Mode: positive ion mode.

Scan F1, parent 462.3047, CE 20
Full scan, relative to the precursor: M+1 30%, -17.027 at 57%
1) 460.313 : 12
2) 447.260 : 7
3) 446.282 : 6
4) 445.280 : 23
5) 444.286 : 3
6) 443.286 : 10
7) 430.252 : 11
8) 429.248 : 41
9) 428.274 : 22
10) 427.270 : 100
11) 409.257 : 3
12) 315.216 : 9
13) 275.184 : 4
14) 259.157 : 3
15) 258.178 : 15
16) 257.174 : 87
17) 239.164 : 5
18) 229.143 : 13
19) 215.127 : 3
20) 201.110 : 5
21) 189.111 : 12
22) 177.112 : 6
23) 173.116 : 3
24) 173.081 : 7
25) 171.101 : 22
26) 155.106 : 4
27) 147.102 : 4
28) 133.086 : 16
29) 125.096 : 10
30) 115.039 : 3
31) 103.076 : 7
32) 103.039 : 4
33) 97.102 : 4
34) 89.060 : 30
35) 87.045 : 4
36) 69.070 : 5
Ion C23H44NO8+, likely [M+NH4]+ of C23H40O8; structure open. Estimated probability 0.89. Eluted at 136 s.
Chance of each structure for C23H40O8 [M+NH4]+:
  0.07 CC(C)(COC(=O)CCCCCCCC(=O)O)COC(=O)CCCCCCCC(=O)O (in silico)
  0.07 O=C(O)CCCCCCCC(=O)OCCCCCOC(=O)CCCCCCCC(=O)O (in silico)
  0.86 something else
Peaks:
  445.280 C23H41O8+ loss of NH3
  427.270 C23H39O7+ loss of H2O + NH3
  315.216 C17H31O5+
  275.184 C14H27O5+
  257.174 C14H25O4+
  239.164 C14H23O3+
  229.143 C12H21O4+
  189.111 C9H17O4+
  177.112 C8H17O4+
  173.081 C8H13O4+
  171.101 C9H15O3+
  155.106 C9H15O2+
  133.086 C6H13O3+
  125.096 C8H13O+
  103.076 C5H11O2+
  89.060 C4H9O2+
  87.045 C4H7O2+
  69.070 C5H9+

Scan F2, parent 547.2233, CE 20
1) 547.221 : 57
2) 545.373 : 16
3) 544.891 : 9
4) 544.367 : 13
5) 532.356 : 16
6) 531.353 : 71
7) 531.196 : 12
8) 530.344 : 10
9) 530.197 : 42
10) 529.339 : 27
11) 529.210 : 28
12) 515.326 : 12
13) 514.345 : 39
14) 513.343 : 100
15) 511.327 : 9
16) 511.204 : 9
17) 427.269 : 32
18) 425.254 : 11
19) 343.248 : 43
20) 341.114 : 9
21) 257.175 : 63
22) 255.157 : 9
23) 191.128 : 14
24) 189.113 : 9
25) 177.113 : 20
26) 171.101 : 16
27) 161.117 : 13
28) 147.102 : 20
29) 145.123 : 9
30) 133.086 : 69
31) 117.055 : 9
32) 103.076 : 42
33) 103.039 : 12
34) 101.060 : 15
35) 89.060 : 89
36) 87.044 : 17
Precursor loses NH3 to 530.197. Small ions: 89.060 C4H9O2+, 87.044 C4H7O2+. The spectrum may be mixed. Eluted at 140 s.

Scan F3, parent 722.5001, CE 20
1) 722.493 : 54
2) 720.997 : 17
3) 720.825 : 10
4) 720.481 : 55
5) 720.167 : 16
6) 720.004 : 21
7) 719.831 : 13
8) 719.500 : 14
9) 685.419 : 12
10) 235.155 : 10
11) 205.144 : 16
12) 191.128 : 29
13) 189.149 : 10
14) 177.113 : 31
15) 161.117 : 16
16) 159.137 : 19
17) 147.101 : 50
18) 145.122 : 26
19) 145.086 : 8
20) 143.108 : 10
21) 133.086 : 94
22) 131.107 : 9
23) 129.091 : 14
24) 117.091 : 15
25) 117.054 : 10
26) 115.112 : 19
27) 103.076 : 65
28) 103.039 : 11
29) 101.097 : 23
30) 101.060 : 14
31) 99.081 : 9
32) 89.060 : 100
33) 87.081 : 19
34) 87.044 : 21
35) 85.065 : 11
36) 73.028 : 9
Small ions: 117.054 C5H9O3+, 89.060 C4H9O2+, 87.044 C4H7O2+, 73.028 C3H5O2+. The spectrum may be mixed. Eluted at 137 s.

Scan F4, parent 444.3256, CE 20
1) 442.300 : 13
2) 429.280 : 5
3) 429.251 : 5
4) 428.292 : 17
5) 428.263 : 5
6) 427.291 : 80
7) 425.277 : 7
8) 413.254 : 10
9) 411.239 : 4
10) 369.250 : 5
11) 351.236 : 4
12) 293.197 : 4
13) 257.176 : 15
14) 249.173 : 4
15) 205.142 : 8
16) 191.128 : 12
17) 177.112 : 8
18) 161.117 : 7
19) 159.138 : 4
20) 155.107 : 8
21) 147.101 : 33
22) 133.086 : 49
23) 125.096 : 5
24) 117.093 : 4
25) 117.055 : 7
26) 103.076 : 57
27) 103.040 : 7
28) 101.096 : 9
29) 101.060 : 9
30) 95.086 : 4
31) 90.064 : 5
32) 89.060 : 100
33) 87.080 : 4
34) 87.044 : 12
Small ions: 89.060 C4H9O2+, 87.044 C4H7O2+. Eluted at 139 s.

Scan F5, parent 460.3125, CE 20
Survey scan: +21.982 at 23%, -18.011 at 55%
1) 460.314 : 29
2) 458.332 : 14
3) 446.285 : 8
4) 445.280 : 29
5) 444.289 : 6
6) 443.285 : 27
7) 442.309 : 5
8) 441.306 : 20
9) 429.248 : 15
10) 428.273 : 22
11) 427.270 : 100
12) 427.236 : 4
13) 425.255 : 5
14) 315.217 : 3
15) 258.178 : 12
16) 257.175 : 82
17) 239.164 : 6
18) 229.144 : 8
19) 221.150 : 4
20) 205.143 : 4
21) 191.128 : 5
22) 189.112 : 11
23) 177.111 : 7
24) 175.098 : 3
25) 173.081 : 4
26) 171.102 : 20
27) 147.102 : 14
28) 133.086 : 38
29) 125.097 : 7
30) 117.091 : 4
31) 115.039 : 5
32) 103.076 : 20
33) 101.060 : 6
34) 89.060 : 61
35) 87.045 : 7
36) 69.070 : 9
Tentative composition C20H46NO10+. Some main peaks are unassigned, so the spectrum may be mixed. Eluted at 139 s.

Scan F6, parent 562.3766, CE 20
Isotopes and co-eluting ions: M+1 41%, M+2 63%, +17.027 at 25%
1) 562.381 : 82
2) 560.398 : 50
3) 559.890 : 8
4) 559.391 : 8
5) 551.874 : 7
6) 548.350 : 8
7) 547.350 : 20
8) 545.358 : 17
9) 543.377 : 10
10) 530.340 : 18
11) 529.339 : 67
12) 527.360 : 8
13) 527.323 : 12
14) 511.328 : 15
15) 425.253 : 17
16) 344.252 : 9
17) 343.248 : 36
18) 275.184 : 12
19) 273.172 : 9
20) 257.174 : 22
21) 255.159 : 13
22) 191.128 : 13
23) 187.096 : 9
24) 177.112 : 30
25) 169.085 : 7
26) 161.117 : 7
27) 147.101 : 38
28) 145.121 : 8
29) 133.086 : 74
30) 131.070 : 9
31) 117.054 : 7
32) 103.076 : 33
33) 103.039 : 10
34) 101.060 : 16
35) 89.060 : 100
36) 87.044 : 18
Ion C25H56NO12+, likely [M+NH4]+ of C25H52O12; structure open. Likely class: Organooxygen compounds. This scan alone may not settle the call. Estimated probability 0.92. Eluted at 137 s.
Chance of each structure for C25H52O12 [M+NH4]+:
  0.05 CC(C)OCCOCCOCCOCCOCCOCCOCCOCCOCCOCCOCCO
  0.04 CCOCCOCCOCCOCCOCCOCCOCCOCCOCCOCCOCCOC
  0.04 CC(COCCOCCOCCOCCOCCO)OCC(C)OCC(C)OCCOCCOCCO (in silico)
  0.87 something else
Peaks:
  562.381 C25H56NO12+ precursor
  545.358 C25H53O12+ loss of NH3
  275.184 C14H27O5+
  257.174 C14H25O4+
  255.159 C14H23O4+
  191.128 C9H19O4+
  187.096 C9H15O4+
  177.112 C8H17O4+
  169.085 C9H13O3+
  161.117 C8H17O3+
  147.101 C7H15O3+
  145.121 C8H17O2+
  133.086 C6H13O3+
  131.070 C6H11O3+
  117.054 C5H9O3+
  103.076 C5H11O2+
  103.039 C4H7O3+
  101.060 C5H9O2+
  89.060 C4H9O2+
  87.044 C4H7O2+

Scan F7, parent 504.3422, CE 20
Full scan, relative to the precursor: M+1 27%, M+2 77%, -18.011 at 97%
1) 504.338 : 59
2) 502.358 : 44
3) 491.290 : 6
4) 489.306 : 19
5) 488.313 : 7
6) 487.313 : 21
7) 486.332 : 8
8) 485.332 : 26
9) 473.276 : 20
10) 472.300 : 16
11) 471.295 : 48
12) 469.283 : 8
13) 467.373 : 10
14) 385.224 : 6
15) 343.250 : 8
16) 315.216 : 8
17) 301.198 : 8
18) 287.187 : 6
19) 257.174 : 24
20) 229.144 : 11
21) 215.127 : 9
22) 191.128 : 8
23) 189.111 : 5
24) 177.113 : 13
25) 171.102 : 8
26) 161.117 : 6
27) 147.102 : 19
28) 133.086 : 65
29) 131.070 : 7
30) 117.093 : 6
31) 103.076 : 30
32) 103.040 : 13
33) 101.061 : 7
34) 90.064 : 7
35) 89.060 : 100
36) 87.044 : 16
Precursor loses NH3 to 487.313. Small ions: 117.093 C6H13O2+, 89.060 C4H9O2+, 87.044 C4H7O2+. Eluted at 139 s.

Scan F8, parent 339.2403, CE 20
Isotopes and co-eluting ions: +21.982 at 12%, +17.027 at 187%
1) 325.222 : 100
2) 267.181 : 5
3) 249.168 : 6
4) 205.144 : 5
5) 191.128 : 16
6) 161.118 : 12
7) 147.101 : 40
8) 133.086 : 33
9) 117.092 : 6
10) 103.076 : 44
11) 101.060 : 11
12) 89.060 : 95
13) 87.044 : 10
Ion C16H35O7+, likely [M+H]+ of C16H34O7; structure open. Another ion of the same compound would help confirm this. Estimated probability 0.80. Eluted at 137 s.
Peaks:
  325.222 C15H33O7+ loss of CH2
  267.181 C12H27O6+ loss of C4H8O
  249.168 C12H25O5+ loss of C4H10O2
  205.144 C10H21O4+
  191.128 C9H19O4+
  161.118 C8H17O3+
  147.101 C7H15O3+
  133.086 C6H13O3+
  117.092 C6H13O2+
  103.076 C5H11O2+
  101.060 C5H9O2+
  89.060 C4H9O2+
  87.044 C4H7O2+

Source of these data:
Organism: Homo sapiens
Instrument: Bruker Impact II QqTOF
Clinical group: compensated NAFLD-related cirrhosis
Method: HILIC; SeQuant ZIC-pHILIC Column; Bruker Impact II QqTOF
Material: serum
Sample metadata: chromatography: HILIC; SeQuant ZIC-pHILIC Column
Project: Cirrhosis-related metabolomics study
Accession: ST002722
